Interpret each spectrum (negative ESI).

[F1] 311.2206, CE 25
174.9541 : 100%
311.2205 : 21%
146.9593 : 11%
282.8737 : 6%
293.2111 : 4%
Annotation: Ion formula probably C18H31O4-. A better scan would help confirm this. Much of the strong signal is not assigned to this ion. The spectrum may be mixed. Retention 0.8 min.

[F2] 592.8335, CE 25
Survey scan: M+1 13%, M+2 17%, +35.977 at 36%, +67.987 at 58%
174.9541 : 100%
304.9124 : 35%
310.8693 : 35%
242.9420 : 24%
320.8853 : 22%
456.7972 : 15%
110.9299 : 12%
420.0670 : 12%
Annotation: Likely inorganic or metal-containing ion. Estimated probability 0.80. Retention 0.8 min.

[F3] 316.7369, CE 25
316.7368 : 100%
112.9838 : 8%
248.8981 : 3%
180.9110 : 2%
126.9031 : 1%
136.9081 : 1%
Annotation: Likely inorganic or metal-containing ion. Estimated probability 0.80. Retention 0.8 min.

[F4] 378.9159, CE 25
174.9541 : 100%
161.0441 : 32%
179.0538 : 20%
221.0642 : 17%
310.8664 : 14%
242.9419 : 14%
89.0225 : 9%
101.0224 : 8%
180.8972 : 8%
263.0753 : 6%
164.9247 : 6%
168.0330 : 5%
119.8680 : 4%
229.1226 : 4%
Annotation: Likely inorganic or metal-containing ion. A better scan would help confirm this. Estimated probability 0.78. The spectrum may be mixed. Retention 0.9 min.

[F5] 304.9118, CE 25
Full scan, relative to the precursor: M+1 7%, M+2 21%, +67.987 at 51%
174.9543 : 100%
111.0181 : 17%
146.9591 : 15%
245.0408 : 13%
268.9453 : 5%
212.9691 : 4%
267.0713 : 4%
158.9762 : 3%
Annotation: Likely inorganic or metal-containing ion. Estimated probability 0.80. Retention 0.9 min.

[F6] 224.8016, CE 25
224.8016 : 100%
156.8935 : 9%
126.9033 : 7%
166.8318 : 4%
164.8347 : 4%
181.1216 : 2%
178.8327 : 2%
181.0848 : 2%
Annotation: Likely inorganic or metal-containing ion. Estimated probability 0.80. Retention 0.9 min.

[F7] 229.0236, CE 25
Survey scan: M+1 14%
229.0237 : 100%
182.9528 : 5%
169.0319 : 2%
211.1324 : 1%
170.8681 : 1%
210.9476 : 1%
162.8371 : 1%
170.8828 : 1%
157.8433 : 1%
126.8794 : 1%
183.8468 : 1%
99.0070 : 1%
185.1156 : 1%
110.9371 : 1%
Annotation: Likely inorganic or metal-containing ion. Estimated probability 0.80. Retention 0.9 min.

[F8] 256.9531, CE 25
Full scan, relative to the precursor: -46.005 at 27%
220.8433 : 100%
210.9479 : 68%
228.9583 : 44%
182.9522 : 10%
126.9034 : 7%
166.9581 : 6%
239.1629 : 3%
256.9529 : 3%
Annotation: Likely inorganic or metal-containing ion. Estimated probability 0.80. Retention 0.9 min.

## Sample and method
Organism or sample type: Mus musculus
Instrument: Thermo Q Exactive Plus Orbitrap
Study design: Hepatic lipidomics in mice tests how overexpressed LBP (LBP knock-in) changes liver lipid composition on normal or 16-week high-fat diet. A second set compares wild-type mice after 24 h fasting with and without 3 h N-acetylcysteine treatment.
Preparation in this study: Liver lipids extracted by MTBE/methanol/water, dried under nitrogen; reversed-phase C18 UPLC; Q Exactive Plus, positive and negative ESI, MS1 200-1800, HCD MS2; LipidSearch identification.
Time: 16 weeks
Method: negative mode, reversed phase C18
Genotype: LBP overexpression knock-in (LBP KI/KI)
Treatment: high-fat diet
Material: liver
Project: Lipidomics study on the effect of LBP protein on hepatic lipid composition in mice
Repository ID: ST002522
